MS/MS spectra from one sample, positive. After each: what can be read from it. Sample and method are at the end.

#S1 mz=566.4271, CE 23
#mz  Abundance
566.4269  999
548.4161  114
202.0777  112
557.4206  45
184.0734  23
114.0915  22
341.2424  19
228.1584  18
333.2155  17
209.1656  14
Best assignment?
Likely formula C30H55N5O5 ([M+H]+, ion C30H56N5O5+). This scan alone may not settle the call. Estimated probability 0.90. Retention 92 s.
Chance of each structure for C30H55N5O5 [M+H]+: O=C1CCCCCNC(=O)CCCCCNC(=O)CCCCCNC(=O)CCCCCNC(=O)CCCCCN1, p=11%; Cyclo-(L-Ile-Leu-Leu-Leu-Leu), CCC(C)C1NC(=O)C(CC(C)C)NC(=O)C(CC(C)C)NC(=O)C(CC(C)C)NC(=O)C(CC(C)C)NC1=O, p=11%; CC(C)CC1NC(=O)C(CC(C)C)NC(=O)C(CC(C)C)NC(=O)C(CC(C)C)NC(=O)C(CC(C)C)NC1=O, p=9%; Viscumamide, CCC(C)C1NC(=O)C(CC(C)C)NC(=O)C(C(C)CC)NC(=O)C(CC(C)C)NC(=O)C(CC(C)C)NC1=O, p=7%; something else, p=62%
Peaks: 566.4269: precursor; 548.4161: C30H54N5O4+ loss of H2O; 333.2155: C17H27N5O2+•; 209.1656: C12H21N2O+; 202.0777: C16H10+•; 114.0915: C6H12NO+

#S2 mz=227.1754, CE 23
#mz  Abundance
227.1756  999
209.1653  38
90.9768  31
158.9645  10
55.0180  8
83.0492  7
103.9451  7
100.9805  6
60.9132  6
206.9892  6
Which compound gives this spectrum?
Best ion formula, uncertain: C12H23N2O2+. Retention 94 s.

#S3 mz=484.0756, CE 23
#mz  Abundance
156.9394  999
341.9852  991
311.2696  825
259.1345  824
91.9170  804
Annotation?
Likely inorganic or metal-containing ion. Estimated probability 0.65. Retention 96 s.

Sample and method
Species: Homo sapiens
Mass spectrometer: Thermo Orbitrap Exploris 240
Preparation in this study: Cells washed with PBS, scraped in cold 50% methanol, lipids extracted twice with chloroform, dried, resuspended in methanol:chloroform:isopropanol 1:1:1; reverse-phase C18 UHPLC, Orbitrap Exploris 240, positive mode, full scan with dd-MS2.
Material: cultured fibroblast cells
Treatment: mock infection
Time: 48 hours post infection
Strain: HFF-hTERT fibroblasts
Title: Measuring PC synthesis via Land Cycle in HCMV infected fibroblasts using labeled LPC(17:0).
